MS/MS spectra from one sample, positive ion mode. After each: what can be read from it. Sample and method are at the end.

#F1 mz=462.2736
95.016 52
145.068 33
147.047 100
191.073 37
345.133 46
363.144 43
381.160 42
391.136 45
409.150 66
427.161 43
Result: No confident match or formula. Elutes at 4.4 min.

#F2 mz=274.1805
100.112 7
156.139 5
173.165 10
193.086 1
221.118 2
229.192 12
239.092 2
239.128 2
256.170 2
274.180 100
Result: Losses from the precursor: H2O to 256.170. Fragments with one fitting formula: 156.139 C9H18NO+, 100.112 C6H14N+. Elutes at 4.2 min.

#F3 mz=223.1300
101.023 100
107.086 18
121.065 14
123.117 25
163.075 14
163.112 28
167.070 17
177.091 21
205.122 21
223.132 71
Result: Fragments with one fitting formula: 123.117 C9H15+, 101.023 C4H5O3+. Elutes at 4.4 min.

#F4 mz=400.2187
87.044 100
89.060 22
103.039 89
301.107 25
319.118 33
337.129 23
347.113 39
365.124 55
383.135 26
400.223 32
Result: C16H34NO10+; most likely C16H30O10 as [M+NH4]+. No structure assigned. Elutes at 3.4 min.

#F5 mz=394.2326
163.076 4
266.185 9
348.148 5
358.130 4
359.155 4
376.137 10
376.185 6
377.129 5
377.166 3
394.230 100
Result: Not annotated. Elutes at 3.9 min.

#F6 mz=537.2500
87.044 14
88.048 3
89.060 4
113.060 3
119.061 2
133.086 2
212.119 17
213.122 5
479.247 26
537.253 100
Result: Tentative formulas, best first: C32H33N4O4+ 0.14. Fragments with one fitting formula: 133.086 C6H13O3+, 119.061 C7H7N2+, 113.060 C6H9O2+, 89.060 C4H9O2+, 87.044 C4H7O2+. Commonly read as 89.060 (polyethylene glycol unit), though other structures fit. Elutes at 4.1 min.

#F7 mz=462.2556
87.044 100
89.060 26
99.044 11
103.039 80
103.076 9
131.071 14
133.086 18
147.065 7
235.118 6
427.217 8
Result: Ion formula probably C18H40NO12+. Another ion of the same compound would help confirm this. Estimated probability 0.87. Elutes at 3.7 min.
Peak assignments: 87.044 C4H7O2+; 89.060 C4H9O2+; 99.044 C5H7O2+; 103.039 C4H7O3+; 103.076 C5H11O2+; 131.071 C6H11O3+; 133.086 C6H13O3+; 147.065 C6H11O4+; 235.118 C10H19O6+; 427.217 C18H35O11+

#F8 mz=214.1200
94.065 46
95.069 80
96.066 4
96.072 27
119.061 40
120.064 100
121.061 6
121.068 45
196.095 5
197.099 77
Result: Fragments with one fitting formula: 94.065 C6H8N+. Elutes at 4.1 min.

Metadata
Source given for the study: environmental samples
MS platform: Q Exactive
Material: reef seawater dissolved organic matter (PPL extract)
Extract: solid-phase extraction (PPL)
Setting: coral reef, Moorea
Project: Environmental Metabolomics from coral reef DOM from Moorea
